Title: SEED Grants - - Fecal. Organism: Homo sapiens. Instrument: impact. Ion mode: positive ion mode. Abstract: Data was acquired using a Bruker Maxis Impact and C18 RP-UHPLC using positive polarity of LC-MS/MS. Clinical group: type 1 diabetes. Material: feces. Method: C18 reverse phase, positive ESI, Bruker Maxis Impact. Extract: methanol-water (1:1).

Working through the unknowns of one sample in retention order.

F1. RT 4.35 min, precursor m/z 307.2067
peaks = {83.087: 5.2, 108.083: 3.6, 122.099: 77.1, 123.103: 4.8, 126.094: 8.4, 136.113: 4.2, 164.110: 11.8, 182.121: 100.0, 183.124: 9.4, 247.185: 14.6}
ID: Mass differences fit C2H4O2 to 247.185. Small ions: 83.087 C6H11+.

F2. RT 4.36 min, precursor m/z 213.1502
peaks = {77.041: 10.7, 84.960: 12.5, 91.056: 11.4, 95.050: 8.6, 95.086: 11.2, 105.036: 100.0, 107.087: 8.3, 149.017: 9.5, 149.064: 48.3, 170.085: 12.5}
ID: Small ions: 107.087 C8H11+, 95.086 C7H11+.

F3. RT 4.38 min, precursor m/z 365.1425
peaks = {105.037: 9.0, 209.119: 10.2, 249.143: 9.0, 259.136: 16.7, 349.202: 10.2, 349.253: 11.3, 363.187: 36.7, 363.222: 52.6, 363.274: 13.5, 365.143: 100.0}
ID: Not annotated.

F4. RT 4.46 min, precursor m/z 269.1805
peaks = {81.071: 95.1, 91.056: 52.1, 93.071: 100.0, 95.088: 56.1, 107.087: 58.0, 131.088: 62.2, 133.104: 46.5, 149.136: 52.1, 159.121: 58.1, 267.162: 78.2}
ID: Small ions: 107.087 C8H11+, 95.088 C7H11+, 93.071 C7H9+, 81.071 C6H9+.

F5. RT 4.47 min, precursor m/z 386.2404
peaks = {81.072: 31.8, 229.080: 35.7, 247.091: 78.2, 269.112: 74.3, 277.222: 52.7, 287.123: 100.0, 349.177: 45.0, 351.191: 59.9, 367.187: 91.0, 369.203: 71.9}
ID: Small ions: 81.072 C6H9+.

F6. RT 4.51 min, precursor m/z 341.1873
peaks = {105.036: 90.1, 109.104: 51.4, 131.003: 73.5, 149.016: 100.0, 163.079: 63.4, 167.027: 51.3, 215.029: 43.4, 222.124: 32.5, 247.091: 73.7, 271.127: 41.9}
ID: Unassigned.

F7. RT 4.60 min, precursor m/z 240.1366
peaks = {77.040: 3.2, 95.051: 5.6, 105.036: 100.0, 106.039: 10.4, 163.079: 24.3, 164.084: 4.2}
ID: Candidate ion formulas, none certain: C8H22N3O3S+, score 0.09.

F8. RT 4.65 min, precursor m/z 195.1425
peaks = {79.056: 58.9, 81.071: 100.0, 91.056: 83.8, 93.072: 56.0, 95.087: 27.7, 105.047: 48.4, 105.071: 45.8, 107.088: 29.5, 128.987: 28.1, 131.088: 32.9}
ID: Not annotated.

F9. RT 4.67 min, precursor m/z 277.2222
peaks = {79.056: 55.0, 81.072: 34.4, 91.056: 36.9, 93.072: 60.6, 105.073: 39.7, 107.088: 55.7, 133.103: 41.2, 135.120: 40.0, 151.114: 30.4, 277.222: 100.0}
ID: No annotation.

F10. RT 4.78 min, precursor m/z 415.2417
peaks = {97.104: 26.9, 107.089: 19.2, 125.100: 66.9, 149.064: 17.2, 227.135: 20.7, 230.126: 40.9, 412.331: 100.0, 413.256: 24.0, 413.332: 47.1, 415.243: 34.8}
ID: No annotation.

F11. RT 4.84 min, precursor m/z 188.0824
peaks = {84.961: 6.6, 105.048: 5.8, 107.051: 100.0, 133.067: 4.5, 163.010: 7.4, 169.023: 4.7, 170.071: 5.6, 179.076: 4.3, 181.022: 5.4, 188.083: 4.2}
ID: Candidate ion formulas, none certain: C8H15NO2P+, score 0.28.

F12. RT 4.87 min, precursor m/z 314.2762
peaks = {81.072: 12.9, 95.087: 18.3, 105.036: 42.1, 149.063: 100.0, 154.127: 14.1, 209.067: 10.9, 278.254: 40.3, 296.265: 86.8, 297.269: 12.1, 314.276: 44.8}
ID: Mass differences fit H2O to 296.265, 2 H2O to 278.254. Small ions: 95.087 C7H11+, 81.072 C6H9+.

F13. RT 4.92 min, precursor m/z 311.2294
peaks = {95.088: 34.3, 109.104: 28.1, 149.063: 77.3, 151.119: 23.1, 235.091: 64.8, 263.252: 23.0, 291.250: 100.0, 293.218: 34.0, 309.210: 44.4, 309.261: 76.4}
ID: Mass differences fit H2O to 293.218.

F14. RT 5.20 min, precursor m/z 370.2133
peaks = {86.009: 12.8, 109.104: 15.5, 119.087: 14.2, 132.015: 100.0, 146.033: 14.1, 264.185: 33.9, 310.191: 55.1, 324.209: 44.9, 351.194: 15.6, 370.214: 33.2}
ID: Mass differences fit CH2O2 to 324.209, C2H4O2 to 310.191.

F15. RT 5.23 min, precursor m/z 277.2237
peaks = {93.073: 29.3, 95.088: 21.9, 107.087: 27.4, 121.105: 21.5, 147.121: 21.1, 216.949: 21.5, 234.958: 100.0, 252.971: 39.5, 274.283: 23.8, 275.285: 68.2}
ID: Unassigned.

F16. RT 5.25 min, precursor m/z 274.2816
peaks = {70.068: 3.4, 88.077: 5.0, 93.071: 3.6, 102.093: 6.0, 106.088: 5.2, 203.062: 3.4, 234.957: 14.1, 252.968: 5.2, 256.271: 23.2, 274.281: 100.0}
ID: Mass differences fit H2O to 256.271.

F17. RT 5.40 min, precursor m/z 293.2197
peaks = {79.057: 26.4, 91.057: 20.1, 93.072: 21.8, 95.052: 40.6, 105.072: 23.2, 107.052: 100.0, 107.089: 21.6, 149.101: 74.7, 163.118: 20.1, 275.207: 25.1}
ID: Mass differences fit H2O to 275.207. Small ions: 93.072 C7H9+.

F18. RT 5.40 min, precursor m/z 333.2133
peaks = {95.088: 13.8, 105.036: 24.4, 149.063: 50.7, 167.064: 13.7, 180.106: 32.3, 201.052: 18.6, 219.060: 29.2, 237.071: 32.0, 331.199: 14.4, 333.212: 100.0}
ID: Not annotated.

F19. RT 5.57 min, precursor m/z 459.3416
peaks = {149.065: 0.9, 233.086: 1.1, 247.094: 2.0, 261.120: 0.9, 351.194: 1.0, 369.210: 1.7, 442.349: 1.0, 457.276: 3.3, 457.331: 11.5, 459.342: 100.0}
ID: Candidate ion formulas, none certain: C24H47N2O6+, score 0.23.

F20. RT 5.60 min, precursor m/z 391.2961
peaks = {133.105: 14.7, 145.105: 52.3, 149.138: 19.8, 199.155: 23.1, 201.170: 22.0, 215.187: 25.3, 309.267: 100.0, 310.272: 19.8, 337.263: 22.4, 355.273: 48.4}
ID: Mass differences fit 2 H2O to 355.273, 3 H2O to 337.263.

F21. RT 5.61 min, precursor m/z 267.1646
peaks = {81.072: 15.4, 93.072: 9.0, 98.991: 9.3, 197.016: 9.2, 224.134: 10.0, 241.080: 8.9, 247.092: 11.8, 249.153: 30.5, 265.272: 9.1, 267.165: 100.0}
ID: Mass differences fit H2O to 249.153. Small ions: 81.072 C6H9+.

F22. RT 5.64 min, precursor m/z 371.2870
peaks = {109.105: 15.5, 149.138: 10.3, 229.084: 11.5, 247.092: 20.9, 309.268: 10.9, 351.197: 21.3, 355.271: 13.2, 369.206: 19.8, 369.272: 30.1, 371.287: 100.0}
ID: Best ion formula, uncertain: C20H39N2O4+. This spectrum alone may not be enough to confirm it.

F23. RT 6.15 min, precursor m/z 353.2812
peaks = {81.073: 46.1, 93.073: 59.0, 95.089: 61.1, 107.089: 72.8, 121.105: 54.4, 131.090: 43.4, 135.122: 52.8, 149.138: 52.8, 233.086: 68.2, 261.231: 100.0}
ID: Best ion formula, uncertain: C20H37N2O3+. Another ion of the same compound would help confirm this. Some main peaks are unassigned, so the spectrum may be mixed.

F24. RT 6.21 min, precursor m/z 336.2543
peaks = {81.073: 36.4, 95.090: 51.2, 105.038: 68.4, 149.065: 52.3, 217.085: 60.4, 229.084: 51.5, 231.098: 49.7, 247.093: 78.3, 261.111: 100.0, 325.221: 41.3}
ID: Best ion formula, uncertain: C20H34NO3+. Some main peaks are unassigned, so the spectrum may be mixed.

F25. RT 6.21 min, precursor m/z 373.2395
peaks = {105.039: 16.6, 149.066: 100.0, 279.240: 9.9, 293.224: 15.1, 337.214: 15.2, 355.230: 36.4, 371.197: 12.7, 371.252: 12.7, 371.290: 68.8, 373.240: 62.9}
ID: Mass differences fit H2O to 355.230.

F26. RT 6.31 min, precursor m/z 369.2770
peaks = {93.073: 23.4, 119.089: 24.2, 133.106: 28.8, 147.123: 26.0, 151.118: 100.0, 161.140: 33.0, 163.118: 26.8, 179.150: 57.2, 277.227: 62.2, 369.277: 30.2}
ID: Small ions: 161.140 C6H17N4O+.

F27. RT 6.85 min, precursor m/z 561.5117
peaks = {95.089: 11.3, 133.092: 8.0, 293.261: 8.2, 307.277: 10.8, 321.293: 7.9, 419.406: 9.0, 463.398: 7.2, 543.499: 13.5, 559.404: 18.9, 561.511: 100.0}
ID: Mass differences fit H2O to 543.499.

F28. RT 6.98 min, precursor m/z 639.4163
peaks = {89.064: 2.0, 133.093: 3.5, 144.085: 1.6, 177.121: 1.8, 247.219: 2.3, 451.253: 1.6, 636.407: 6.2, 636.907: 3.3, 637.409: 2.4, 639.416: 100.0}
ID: Best ion formula, uncertain: C33H60NaO10+. Another ion of the same compound would help confirm this.

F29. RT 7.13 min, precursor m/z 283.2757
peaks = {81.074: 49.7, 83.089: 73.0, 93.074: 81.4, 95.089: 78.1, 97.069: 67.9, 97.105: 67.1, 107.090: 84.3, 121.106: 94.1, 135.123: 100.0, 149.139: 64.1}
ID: Unknown.

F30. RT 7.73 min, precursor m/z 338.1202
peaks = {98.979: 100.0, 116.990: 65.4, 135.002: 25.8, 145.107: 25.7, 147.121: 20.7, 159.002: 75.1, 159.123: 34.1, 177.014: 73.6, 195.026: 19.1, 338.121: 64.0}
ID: Candidate ion formulas, none certain: C12H24N3O4S2+, score 0.09.

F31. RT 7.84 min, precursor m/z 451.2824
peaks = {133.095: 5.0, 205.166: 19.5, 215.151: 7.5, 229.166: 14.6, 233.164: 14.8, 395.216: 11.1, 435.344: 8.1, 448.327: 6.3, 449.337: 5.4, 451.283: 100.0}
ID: Unassigned.

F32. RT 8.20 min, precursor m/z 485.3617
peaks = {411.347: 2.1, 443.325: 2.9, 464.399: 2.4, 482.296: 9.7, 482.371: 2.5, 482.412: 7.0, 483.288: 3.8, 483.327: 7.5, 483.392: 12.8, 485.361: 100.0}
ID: Composition C29H50NaO4+; not identified further. Another ion of the same compound would help confirm this.

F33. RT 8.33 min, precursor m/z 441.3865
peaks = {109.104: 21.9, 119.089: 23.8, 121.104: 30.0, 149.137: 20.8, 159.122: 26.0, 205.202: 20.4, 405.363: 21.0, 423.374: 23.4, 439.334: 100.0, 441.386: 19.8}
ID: Mass differences fit H2O to 423.374, 2 H2O to 405.363.

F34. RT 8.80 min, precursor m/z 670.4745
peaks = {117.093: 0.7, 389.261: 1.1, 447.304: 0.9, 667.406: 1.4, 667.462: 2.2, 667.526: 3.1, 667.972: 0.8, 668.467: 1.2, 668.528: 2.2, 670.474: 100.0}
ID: Best ion formula, uncertain: C35H70NNaO7P+. Another ion of the same compound would help confirm this.
